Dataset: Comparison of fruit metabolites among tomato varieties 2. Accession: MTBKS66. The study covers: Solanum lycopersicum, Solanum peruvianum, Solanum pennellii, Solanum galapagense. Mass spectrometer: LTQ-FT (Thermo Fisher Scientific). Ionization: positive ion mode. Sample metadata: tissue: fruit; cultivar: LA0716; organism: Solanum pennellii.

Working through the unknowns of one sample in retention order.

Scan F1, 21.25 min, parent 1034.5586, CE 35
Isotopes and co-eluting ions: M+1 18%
'382.4098' '4'
'396.3334' '22'
'397.4073' '28' C26H53O2+
'398.4250' '22'
'414.3550' '100' C24H48NO4+
'415.3901' '76' C29H51O+
'416.3893' '64' C28H50NO+
'436.4070' '7'
'559.5190' '6'
'576.4633' '19' C35H62NO5+
'577.4297' '23'
'578.5413' '29'
'738.6167' '3'
'740.3575' '7' C29H58NO20+
'872.6936' '9'
'901.6747' '6'
'902.6293' '20'
'1016.4792' '82'
Interpretation: Ion formula probably C50H84NO21+.

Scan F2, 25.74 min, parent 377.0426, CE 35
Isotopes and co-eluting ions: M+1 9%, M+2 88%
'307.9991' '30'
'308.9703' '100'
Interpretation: Reads as inorganic or metal-containing ion. A better scan would help confirm this.

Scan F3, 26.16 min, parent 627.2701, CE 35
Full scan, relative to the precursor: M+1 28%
'177.2304' '3'
'314.1773' '46'
'331.1636' '7' C18H23N2O4+
'332.0336' '6'
'333.0608' '7' C16H13O8+
'413.2504' '3'
'414.3098' '6'
'415.3593' '3'
'450.2337' '2'
'464.4148' '2'
'465.3176' '4'
'493.1396' '21'
'494.1639' '27'
'495.1756' '100'
'578.2097' '2'
'594.7234' '3'
'608.2946' '6'
'609.3670' '14'
Interpretation: Tentatively feruloyltyramine, COc1cc(C=CC(=O)NCCc2ccc(O)cc2)ccc1O or a related isomer (C18H19NO4, [2M+H]+). Another ion of the same compound would help confirm this.

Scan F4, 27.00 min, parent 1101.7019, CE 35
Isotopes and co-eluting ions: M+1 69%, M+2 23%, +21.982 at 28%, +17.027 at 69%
'339.1945' '7'
'372.3822' '5'
'485.3962' '15'
'486.1765' '22'
'487.2685' '10'
'504.2604' '6'
'607.3101' '9'
'608.3975' '9'
'647.3051' '19'
'648.3146' '35'
'665.2986' '73'
'666.3117' '100'
'834.3096' '5'
'892.3730' '11'
'893.4753' '11' C45H65N8O11+
'989.5295' '9'
'1044.5265' '26'
'1084.4766' '45'
Interpretation: Tentatively Aureobasidin A, CCC(C)C1NC(=O)C2CCCN2C(=O)C(Cc2ccccc2)N(C)C(=O)C(Cc2ccccc2)NC(=O)C(C(C)C)N(C)C(=O)C(C(C)CC)OC(=O)C(C(C)(C)O)N(C)C(=O)C(CC(C)C)NC(=O)C(C(C)C)N(C)C1=O or a related isomer (C60H92N8O11, [M+H]+). A better scan would help confirm this.
Candidates for C60H92N8O11 [M+H]+, with the chance of each: Aureobasidin A, CCC(C)C1NC(=O)C2CCCN2C(=O)C(Cc2ccccc2)N(C)C(=O)C(Cc2ccccc2)NC(=O)C(C(C)C)N(C)C(=O)C(C(C)CC)OC(=O)C(C(C)(C)O)N(C)C(=O)C(CC(C)C)NC(=O)C(C(C)C)N(C)C1=O 0.52; CCC(C)C1OC(=O)C(C(C)(C)O)N(C)C(=O)C(CC(C)C)NC(=O)C(C(C)C)N(C)C(=O)C(CC(C)C)NC(=O)C2CCCN2C(=O)C(Cc2ccccc2)N(C)C(=O)C(Cc2ccccc2)NC(=O)C(C(C)C)N(C)C1=O 0.07; CCC(C)C1NC(=O)C2CCCN2C(=O)C(Cc2ccccc2)N(C)C(=O)C(Cc2ccccc2)NC(=O)C(C(C)C)N(C)C(=O)C(C(C)CC)OC(=O)C(C(O)CC)N(C)C(=O)C(CC(C)C)NC(=O)C(C(C)C)N(C)C1=O 0.03; other 0.38

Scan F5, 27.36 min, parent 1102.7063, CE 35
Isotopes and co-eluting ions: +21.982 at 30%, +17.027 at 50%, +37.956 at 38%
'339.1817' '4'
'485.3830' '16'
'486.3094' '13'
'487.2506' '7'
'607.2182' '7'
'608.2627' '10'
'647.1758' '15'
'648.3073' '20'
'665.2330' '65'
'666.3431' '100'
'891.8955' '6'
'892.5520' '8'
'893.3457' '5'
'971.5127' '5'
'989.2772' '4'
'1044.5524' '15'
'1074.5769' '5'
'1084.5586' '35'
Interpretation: Tentatively Aureobasidin A, CCC(C)C1NC(=O)C2CCCN2C(=O)C(Cc2ccccc2)N(C)C(=O)C(Cc2ccccc2)NC(=O)C(C(C)C)N(C)C(=O)C(C(C)CC)OC(=O)C(C(C)(C)O)N(C)C(=O)C(CC(C)C)NC(=O)C(C(C)C)N(C)C1=O or a related isomer (C60H92N8O11, [M+H]+). The selected precursor is its M+1 isotope peak.

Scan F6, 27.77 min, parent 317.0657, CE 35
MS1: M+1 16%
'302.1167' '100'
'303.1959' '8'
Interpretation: Ion formula probably C16H13O7+. A better scan would help confirm this. Some main peaks are unassigned, so the spectrum may be mixed.

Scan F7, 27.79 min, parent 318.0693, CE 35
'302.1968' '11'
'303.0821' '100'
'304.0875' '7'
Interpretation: Ion formula probably C16H13O7+. The selected precursor is its M+1 isotope peak.

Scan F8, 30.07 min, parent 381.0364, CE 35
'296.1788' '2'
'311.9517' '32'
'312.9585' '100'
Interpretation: Reads as inorganic or metal-containing ion. A better scan would help confirm this.

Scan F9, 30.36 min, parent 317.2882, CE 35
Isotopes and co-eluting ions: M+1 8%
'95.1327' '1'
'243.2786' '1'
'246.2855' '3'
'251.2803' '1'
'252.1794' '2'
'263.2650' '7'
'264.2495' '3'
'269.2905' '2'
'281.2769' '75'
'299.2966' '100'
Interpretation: Ion formula probably C18H38NO3+. The selected precursor is its M+1 isotope peak.

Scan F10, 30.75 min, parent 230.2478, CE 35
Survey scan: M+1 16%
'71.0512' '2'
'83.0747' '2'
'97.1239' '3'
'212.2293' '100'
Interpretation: Ion formula probably C14H32NO+. Some main peaks are unassigned, so the spectrum may be mixed.

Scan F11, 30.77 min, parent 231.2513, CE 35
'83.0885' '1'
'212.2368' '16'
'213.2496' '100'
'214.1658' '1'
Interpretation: Ion formula probably C14H32NO+. The selected precursor is its M+1 isotope peak.

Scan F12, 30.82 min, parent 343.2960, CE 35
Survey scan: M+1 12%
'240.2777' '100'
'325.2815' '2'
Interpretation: The ion is C19H39N2O3+. A better scan would help confirm this.

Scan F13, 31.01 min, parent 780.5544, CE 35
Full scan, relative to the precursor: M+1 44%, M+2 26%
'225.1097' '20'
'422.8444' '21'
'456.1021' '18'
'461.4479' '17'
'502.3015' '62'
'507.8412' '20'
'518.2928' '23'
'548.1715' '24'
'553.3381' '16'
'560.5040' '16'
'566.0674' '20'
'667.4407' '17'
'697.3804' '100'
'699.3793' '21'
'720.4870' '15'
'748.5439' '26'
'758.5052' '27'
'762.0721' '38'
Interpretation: Ion formula probably C42H80NNaO8P+. Another ion of the same compound would help confirm this. Some main peaks are unassigned, so the spectrum may be mixed.

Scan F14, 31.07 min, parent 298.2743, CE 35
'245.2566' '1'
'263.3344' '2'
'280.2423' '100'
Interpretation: Ion formula probably C18H36NO2+. A better scan would help confirm this.
Candidates for C18H35NO2 [M+H]+, with the chance of each: Cassine, CC(=O)CCCCCCCCCCC1CCC(O)C(C)N1 0.11; other 0.89

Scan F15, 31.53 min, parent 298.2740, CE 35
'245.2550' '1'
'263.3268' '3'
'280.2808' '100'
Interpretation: Ion formula probably C18H36NO2+. A better scan would help confirm this. Some main peaks are unassigned, so the spectrum may be mixed.

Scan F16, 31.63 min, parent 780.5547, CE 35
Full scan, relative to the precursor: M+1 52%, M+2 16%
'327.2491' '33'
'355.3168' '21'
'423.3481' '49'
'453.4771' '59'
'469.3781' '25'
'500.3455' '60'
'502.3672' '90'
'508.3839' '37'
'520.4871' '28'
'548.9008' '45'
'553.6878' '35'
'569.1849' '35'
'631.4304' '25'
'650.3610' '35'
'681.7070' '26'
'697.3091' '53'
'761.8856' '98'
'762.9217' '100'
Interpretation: Ion formula probably C44H79NO8P+. Some main peaks are unassigned, so the spectrum may be mixed.

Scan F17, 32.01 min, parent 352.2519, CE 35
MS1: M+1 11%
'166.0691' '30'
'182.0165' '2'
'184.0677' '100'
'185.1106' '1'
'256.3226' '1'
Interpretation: Ion formula probably C17H38NO4S+. Some main peaks are unassigned, so the spectrum may be mixed.

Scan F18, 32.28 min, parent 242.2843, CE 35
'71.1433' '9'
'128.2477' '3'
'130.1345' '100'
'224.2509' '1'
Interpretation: Ion formula probably C16H36N+. A better scan would help confirm this. Some main peaks are unassigned, so the spectrum may be mixed.

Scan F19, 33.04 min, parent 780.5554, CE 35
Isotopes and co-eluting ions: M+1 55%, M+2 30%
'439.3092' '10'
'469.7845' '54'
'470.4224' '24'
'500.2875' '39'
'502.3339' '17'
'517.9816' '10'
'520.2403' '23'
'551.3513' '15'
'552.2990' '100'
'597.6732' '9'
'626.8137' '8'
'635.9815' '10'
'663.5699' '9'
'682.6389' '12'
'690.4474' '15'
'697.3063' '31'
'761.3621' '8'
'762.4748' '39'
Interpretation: Ion formula probably C42H80NNaO8P+. Another ion of the same compound would help confirm this. Some main peaks are unassigned, so the spectrum may be mixed.

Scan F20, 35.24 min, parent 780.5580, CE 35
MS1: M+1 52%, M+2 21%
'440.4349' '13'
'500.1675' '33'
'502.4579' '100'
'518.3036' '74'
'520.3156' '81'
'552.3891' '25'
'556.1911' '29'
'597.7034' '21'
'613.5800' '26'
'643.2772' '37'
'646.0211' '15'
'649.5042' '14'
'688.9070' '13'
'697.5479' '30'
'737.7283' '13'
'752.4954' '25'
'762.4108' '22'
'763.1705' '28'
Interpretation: Ion formula probably C42H80NNaO8P+. Another ion of the same compound would help confirm this.

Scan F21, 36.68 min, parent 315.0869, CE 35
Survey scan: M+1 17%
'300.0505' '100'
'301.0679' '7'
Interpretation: Ion formula probably C17H15O6+. A better scan would help confirm this. Some main peaks are unassigned, so the spectrum may be mixed.

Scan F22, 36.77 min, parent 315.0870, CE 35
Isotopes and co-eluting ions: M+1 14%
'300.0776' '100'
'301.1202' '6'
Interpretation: Ion formula probably C17H15O6+. A better scan would help confirm this. Some main peaks are unassigned, so the spectrum may be mixed.

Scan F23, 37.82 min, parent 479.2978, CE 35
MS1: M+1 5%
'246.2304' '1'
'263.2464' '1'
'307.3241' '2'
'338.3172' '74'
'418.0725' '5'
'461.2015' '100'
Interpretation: Ion formula probably C23H45NO7P+. The selected precursor is its M+1 isotope peak.

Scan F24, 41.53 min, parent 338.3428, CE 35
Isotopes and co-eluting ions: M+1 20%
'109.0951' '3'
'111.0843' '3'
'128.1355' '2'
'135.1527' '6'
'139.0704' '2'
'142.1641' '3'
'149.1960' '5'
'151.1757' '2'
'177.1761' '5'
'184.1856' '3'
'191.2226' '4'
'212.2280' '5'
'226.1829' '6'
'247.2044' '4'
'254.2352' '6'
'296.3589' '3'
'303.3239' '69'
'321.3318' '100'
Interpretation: The ion is C22H44NO+. A better scan would help confirm this. Some main peaks are unassigned, so the spectrum may be mixed.

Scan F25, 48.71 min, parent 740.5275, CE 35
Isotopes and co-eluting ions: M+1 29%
'599.4081' '100' C33H60O7P+
Interpretation: Ion formula probably C41H75NO8P+. A better scan would help confirm this.
